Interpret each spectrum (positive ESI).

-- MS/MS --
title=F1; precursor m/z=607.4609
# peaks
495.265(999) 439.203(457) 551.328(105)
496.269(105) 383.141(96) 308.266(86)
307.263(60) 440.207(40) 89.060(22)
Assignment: Composition C32H64NO9+; not identified further. The selected precursor is its M+1 isotope peak. Observed at 7.2 min. CE 30.

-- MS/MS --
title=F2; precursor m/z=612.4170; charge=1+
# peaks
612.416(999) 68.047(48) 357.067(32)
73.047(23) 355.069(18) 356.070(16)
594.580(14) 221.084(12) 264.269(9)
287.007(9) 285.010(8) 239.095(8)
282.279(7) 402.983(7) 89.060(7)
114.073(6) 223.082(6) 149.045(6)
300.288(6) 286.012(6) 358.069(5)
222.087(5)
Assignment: Small ions: 149.045 C5H9O5+, 89.060 C4H9O2+. Observed at 7.2 min. CE 30.

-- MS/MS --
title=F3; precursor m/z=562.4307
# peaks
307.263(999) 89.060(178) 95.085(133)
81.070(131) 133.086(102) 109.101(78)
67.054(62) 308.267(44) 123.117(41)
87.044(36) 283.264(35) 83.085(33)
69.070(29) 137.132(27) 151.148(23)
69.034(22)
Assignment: Tentatively CCCCCC=CCC=CCCCCCCCC(=O)OCCOCCOCCOCCOCCOCCO or a related isomer (C30H56O8, [M+NH4]+). Confidence 0.63. Observed at 7.2 min. CE 30.
Annotated peaks: 67.054: C5H7+; 81.070: C6H9+; 95.085: C7H11+; 109.101: C8H13+; 123.117: C9H15+; 307.263: C20H35O2+
Candidates for C30H56O8 [M+NH4]+, with the chance of each: 0.63 CCCCCC=CCC=CCCCCCCCC(=O)OCCOCCOCCOCCOCCOCCO; 0.37 not listed

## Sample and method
Organism or sample type: Lacticaseibacillus casei
Mass spectrometer: Thermo Orbitrap Exploris 120
Treatment: hydrogen peroxide oxidative stress
Material: bacterial cells
Method: positive ion mode, reversed phase
Dose: 1.5 mM
Medium: MRS
Time: 2 hours
Genotype: evolved strain
Study: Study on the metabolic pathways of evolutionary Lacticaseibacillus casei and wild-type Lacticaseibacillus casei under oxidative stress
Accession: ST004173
